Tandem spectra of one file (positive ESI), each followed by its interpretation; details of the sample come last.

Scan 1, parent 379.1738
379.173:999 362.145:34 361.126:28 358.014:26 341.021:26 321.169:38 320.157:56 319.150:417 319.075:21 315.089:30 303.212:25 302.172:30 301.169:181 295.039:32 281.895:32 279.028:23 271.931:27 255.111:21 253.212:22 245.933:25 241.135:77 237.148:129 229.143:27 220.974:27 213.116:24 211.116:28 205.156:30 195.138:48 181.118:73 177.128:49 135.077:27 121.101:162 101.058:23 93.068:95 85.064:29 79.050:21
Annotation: Ion formula C20H27O7+; adduct and structure open. A better scan would help confirm this. Eluted at 4.6 min.

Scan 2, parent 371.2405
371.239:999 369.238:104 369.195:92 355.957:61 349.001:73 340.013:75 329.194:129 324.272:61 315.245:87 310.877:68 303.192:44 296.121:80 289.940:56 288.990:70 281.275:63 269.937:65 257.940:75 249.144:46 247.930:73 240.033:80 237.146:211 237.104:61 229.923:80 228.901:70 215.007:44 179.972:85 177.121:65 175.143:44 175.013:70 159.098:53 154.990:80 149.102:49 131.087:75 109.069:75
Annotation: Best ion formula, uncertain: C18H36NaO6+. Eluted at 4.6 min.

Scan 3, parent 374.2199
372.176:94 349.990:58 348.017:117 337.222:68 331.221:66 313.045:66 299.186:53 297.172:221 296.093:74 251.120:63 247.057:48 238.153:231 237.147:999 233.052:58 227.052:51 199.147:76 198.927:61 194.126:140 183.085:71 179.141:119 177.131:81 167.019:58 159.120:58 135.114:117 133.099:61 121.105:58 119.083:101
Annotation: Best ion formula, uncertain: C18H32NO7+. A better scan would help confirm this. Eluted at 4.6 min.

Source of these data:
Sample origin: Homo sapiens
MS platform: maXis
Study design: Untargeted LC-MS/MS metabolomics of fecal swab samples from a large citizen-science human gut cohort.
Clinical group: healthy
Extract: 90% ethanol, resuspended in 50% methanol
Material: feces
Data set: AmericanGut3K dataset
